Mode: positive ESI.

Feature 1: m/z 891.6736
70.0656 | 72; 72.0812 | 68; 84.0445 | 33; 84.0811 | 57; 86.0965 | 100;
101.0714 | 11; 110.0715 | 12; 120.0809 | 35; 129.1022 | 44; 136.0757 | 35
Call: Low-mass fragments fit 136.0757 C8H10NO+, 129.1022 C6H13N2O+, 120.0809 C8H10N+, 101.0714 C4H9N2O+, 86.0965 C5H12N+, 84.0811 C5H10N+, 84.0445 C4H6NO+, 72.0812 C4H10N+, 70.0656 C4H8N+. RT 4.7 min.

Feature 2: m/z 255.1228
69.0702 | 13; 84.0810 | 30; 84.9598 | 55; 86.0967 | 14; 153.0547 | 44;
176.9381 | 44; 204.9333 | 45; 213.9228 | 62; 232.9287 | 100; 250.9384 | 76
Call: Low-mass fragments fit 153.0547 C8H9O3+, 86.0967 C5H12N+, 84.0810 C5H10N+, 69.0702 C5H9+. RT 1.5 min.

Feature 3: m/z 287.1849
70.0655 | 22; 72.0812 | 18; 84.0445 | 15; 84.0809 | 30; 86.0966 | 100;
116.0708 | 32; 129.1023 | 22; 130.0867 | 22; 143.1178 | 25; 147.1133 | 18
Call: Low-mass fragments fit 143.1178 C7H15N2O+, 129.1023 C6H13N2O+, 86.0966 C5H12N+, 84.0809 C5H10N+, 84.0445 C4H6NO+, 72.0812 C4H10N+, 70.0655 C4H8N+. RT 2.0 min.

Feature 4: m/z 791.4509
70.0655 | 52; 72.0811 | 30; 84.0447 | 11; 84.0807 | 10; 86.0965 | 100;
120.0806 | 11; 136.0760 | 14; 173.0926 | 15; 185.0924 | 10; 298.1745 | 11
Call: Low-mass fragments fit 136.0760 C8H10NO+, 120.0806 C8H10N+, 86.0965 C5H12N+, 84.0807 C5H10N+, 84.0447 C4H6NO+, 72.0811 C4H10N+, 70.0655 C4H8N+. RT 2.9 min.

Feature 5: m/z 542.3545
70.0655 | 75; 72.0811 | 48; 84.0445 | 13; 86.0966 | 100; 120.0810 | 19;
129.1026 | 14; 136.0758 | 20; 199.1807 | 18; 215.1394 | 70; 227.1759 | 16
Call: [M+H]+ of C26H47N5O7; a weak lead is CCC(C)C(NC(=O)C(N)CC(C)C)C(=O)NC(C(=O)NC(C(=O)N1CCCC1C(=O)O)C(C)O)C(C)C or something close to it. RT 2.9 min.
Peaks:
  70.0655 = C4H8N+
  72.0811 = C4H10N+
  84.0445 = C4H6NO+
  86.0966 = C5H12N+
  120.0810 = C8H10N+
  129.1026 = C6H13N2O+
  136.0758 = C8H10NO+
  199.1807 = C11H23N2O+
  215.1394 = C10H19N2O3+
  227.1759 = C12H23N2O2+

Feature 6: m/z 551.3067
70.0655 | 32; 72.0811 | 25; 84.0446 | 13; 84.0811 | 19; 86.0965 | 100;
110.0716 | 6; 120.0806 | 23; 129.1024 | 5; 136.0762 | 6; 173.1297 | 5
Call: Low-mass fragments fit 136.0762 C8H10NO+, 129.1024 C6H13N2O+, 120.0806 C8H10N+, 86.0965 C5H12N+, 84.0811 C5H10N+, 84.0446 C4H6NO+, 72.0811 C4H10N+, 70.0655 C4H8N+. RT 3.5 min.

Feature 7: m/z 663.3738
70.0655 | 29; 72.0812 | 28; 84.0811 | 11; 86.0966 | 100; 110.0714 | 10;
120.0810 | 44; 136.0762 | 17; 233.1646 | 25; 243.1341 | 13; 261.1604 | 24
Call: Low-mass fragments fit 136.0762 C8H10NO+, 120.0810 C8H10N+, 110.0714 C5H8N3+, 86.0966 C5H12N+, 84.0811 C5H10N+, 72.0812 C4H10N+, 70.0655 C4H8N+. RT 3.2 min.

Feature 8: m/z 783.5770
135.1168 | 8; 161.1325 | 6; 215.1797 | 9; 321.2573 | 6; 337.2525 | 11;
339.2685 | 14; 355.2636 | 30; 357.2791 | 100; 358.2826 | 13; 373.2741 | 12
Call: Best ion formula, uncertain: C48H79O8+. RT 5.8 min.
Peaks:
  135.1168 = C10H15+
  161.1325 = C12H17+
  215.1797 = C16H23+
  321.2573 = C24H33+
  337.2525 = C24H33O+
  339.2685 = C24H35O+
  355.2636 = C24H35O2+
  357.2791 = C24H37O2+
  373.2741 = C24H37O3+
Possible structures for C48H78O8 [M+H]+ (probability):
  0.08 CC(CCC(=O)O)C1CCC2C3C(O)CC4CC(OC(=O)CCC(C)C5CCC6C7C(O)CC8CC(O)CCC8(C)C7CC(O)C56C)CCC4(C)C3CCC12C
  0.03 CC(CCC(=O)OC1CCC2(C)C(C1)CC(O)C1C2CC(O)C2(C)C(C(C)CCC(=O)O)CCC12)C1CCC2C3CCC4CC(O)CCC4(C)C3CC(O)C12C
  0.89 other

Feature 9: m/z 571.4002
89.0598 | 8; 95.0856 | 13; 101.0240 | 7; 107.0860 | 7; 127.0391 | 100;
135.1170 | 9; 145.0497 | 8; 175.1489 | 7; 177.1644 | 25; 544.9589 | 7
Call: Best ion formula, uncertain: C35H55O6+. RT 7.2 min.
Peaks:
  95.0856 = C7H11+
  101.0240 = C4H5O3+
  107.0860 = C8H11+
  127.0391 = C6H7O3+
  135.1170 = C10H15+
  145.0497 = C6H9O4+
  175.1489 = C13H19+
  177.1644 = C13H21+

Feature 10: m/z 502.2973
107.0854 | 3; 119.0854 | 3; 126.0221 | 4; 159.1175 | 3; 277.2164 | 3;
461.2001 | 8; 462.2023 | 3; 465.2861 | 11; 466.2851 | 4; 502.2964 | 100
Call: Best ion formula, uncertain: C27H45NNaO4S+. Another ion of the same compound would help confirm this. RT 4.8 min.
